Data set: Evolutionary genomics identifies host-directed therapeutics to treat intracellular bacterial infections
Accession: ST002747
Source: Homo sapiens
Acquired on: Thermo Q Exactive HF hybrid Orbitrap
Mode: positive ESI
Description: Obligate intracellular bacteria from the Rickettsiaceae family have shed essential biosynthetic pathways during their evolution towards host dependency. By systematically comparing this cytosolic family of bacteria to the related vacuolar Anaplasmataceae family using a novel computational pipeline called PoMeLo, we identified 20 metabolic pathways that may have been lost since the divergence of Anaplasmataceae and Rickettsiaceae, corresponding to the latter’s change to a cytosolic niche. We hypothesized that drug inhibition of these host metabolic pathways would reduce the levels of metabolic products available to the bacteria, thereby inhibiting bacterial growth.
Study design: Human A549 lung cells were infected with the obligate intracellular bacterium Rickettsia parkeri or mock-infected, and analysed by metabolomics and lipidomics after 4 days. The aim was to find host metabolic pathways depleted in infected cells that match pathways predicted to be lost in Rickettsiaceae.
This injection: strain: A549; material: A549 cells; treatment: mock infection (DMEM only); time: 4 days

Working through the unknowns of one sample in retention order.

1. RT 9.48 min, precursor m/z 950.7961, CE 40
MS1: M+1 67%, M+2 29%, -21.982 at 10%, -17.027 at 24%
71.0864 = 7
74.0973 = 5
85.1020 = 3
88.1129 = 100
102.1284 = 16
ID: Small ions: 102.1284 C6H16N+, 88.1129 C5H14N+, 74.0973 C4H12N+, 71.0864 C5H11+.

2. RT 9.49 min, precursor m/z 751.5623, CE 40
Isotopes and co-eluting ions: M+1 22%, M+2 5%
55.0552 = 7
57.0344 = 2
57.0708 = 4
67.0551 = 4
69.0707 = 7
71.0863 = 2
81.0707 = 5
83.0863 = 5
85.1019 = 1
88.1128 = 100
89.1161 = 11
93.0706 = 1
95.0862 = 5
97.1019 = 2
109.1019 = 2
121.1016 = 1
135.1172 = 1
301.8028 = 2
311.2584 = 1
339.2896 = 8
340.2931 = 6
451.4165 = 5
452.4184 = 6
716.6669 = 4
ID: Small ions: 88.1128 C5H14N+, 69.0707 C5H9+.

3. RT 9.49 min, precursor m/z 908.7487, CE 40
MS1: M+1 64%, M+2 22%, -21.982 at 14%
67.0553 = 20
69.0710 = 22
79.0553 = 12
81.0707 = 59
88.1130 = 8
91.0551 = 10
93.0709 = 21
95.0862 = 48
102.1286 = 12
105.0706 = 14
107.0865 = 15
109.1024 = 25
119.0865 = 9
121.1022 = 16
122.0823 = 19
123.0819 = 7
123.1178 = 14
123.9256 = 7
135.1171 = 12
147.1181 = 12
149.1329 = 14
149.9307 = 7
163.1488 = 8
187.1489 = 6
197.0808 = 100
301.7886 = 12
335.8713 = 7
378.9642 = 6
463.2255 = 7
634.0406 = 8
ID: Small ions: 163.1488 C12H19+, 149.1329 C11H17+, 147.1181 C11H15+, 135.1171 C10H15+, 123.1178 C9H15+, 122.0823 C4H12NO3+, 121.1022 C9H13+, 119.0865 C9H11+, 107.0865 C8H11+, 105.0706 C8H9+, 102.1286 C6H16N+, 95.0862 C7H11+, 93.0709 C7H9+, 91.0551 C7H7+, 88.1130 C5H14N+, 81.0707 C6H9+, 79.0553 C6H7+.

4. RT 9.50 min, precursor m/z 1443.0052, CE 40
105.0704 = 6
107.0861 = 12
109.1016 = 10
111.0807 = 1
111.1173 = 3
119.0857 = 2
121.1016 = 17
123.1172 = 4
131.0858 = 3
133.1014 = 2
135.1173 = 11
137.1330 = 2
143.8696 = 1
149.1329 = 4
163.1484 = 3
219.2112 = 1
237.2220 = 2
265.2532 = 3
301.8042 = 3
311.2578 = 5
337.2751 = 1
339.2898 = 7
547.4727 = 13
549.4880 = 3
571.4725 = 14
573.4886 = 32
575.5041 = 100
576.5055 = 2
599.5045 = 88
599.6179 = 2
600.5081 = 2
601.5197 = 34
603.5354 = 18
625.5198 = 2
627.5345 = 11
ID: Ion formula probably C79H146NO17P2+. Some main peaks are unassigned, so the spectrum may be mixed.

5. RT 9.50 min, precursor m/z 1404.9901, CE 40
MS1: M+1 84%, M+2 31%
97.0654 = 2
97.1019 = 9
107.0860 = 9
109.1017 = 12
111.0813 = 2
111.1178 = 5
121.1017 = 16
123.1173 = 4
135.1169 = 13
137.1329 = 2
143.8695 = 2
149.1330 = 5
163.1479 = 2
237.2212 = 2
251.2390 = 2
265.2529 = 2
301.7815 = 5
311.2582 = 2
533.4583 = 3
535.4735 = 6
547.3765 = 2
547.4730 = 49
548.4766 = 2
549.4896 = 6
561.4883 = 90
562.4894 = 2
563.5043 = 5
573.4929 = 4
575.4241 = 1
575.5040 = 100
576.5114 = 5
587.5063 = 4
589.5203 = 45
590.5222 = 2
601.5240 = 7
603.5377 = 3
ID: Small ions: 149.1330 C11H17+, 121.1017 C9H13+, 109.1017 C8H13+, 107.0860 C8H11+, 97.1019 C7H13+.

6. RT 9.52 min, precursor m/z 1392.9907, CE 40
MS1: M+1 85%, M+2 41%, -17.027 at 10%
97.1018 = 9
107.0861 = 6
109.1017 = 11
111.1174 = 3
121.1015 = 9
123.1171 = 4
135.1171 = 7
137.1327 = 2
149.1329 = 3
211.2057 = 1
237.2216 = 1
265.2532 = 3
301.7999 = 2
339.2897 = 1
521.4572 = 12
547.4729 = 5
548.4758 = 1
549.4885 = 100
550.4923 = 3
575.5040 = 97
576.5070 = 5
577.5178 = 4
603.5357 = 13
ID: Composition C75H144NO17P2+; not identified further. Some main peaks are unassigned, so the spectrum may be mixed.

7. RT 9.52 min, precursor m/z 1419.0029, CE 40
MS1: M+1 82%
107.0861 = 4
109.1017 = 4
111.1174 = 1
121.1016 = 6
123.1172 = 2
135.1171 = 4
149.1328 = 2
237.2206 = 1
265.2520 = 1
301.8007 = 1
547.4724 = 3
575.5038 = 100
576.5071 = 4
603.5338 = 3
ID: Composition C77H146NO17P2+; not identified further. Some main peaks are unassigned, so the spectrum may be mixed.

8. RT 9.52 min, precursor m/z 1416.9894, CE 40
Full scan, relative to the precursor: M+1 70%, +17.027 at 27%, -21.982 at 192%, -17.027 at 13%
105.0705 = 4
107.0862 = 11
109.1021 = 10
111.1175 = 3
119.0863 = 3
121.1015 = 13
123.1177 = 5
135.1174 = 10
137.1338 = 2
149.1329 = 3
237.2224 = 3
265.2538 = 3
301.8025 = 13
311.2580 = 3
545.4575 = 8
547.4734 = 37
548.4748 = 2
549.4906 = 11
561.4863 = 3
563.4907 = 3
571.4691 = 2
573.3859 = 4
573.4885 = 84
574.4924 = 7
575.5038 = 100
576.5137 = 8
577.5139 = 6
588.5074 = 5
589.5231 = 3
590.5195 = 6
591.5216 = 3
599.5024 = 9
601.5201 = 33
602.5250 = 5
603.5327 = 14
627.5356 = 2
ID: Ion formula probably C77H144NO17P2+. Some main peaks are unassigned, so the spectrum may be mixed.

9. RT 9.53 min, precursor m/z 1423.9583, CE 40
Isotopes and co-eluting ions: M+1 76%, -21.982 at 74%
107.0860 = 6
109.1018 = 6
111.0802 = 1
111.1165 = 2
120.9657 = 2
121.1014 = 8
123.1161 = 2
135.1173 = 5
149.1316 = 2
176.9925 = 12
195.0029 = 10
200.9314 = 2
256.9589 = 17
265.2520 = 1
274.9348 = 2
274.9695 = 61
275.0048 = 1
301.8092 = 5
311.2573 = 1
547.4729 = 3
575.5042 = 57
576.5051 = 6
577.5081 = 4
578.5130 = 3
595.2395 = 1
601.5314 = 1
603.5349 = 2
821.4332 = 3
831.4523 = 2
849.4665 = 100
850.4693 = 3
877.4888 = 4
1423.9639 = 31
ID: Ion formula probably C77H142NaO17P2+. Some main peaks are unassigned, so the spectrum may be mixed.

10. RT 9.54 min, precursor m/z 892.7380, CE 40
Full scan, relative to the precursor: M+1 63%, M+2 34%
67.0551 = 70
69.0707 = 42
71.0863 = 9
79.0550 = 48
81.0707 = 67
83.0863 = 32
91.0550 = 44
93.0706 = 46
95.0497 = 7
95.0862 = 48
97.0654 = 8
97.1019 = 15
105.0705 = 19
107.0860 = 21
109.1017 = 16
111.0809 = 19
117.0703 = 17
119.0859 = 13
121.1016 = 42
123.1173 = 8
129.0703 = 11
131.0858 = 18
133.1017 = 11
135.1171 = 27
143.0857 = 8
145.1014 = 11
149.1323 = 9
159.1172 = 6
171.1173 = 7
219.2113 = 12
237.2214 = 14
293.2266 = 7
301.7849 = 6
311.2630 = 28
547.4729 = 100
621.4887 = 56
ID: Composition C57H98NO6+; not identified further. Class: Glycerolipids.
Peaks:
67.0551 = C5H7+
69.0707 = C5H9+
71.0863 = C5H11+
79.0550 = C6H7+
81.0707 = C6H9+
83.0863 = C6H11+
91.0550 = C7H7+
93.0706 = C7H9+
95.0497 = C6H7O+
95.0862 = C7H11+
97.0654 = C6H9O+
97.1019 = C7H13+
105.0705 = C8H9+
107.0860 = C8H11+
109.1017 = C8H13+
111.0809 = C7H11O+
117.0703 = C9H9+
119.0859 = C9H11+
121.1016 = C9H13+
123.1173 = C9H15+
129.0703 = C10H9+
131.0858 = C10H11+
133.1017 = C10H13+
135.1171 = C10H15+
143.0857 = C11H11+
145.1014 = C11H13+
159.1172 = C12H15+
171.1173 = C13H15+
219.2113 = C16H27+
311.2630 = C22H33N+•

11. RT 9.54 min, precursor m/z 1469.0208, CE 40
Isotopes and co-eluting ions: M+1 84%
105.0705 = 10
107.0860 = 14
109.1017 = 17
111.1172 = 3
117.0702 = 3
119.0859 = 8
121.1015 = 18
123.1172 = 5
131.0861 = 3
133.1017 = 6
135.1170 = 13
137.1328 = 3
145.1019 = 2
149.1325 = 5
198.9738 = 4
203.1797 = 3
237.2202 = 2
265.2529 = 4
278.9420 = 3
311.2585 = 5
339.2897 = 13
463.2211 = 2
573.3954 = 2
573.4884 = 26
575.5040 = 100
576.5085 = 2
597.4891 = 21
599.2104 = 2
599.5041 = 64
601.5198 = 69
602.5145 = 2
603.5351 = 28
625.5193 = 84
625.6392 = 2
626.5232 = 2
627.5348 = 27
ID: Ion formula probably C81H148NO17P2+. Some main peaks are unassigned, so the spectrum may be mixed.

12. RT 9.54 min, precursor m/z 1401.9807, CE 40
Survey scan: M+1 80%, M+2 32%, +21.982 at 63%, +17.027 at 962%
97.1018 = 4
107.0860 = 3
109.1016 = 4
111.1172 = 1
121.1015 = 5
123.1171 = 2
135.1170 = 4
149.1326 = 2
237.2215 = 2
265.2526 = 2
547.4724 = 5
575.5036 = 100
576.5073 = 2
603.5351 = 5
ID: Ion formula probably C77H143O17P2+. Some main peaks are unassigned, so the spectrum may be mixed.

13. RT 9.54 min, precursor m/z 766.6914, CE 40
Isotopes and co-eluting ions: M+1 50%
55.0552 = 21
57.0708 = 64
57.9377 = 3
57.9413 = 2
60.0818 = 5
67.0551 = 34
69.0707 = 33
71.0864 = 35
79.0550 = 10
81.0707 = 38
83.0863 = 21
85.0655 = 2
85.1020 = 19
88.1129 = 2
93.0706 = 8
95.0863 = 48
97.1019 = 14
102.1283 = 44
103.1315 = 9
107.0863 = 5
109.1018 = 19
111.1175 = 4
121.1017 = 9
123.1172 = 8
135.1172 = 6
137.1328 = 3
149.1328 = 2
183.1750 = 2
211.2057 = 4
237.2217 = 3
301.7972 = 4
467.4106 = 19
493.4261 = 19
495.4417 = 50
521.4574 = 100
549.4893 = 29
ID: Composition C47H92NO6+; not identified further.
Peaks:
55.0552 = C4H7+
57.0708 = C4H9+
67.0551 = C5H7+
69.0707 = C5H9+
71.0864 = C5H11+
79.0550 = C6H7+
81.0707 = C6H9+
83.0863 = C6H11+
85.1020 = C6H13+
93.0706 = C7H9+
95.0863 = C7H11+
97.1019 = C7H13+
107.0863 = C8H11+
109.1018 = C8H13+
111.1175 = C8H15+
121.1017 = C9H13+
123.1172 = C9H15+
135.1172 = C10H15+
467.4106 = C29H55O4+
549.4893 = C35H65O4+

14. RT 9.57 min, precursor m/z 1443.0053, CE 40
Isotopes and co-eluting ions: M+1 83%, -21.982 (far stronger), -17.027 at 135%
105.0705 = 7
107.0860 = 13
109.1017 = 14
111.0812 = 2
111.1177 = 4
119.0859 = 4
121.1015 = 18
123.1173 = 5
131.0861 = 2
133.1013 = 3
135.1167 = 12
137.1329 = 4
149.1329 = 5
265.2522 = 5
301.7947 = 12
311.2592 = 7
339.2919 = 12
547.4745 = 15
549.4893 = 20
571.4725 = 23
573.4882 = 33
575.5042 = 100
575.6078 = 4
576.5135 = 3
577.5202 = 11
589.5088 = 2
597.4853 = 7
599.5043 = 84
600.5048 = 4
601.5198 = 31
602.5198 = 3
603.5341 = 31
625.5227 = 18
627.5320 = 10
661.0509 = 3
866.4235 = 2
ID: Ion formula probably C79H146NO17P2+. Some main peaks are unassigned, so the spectrum may be mixed.

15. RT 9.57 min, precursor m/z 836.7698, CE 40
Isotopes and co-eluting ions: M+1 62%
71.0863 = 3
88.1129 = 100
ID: Ion formula probably C52H102NO6+.
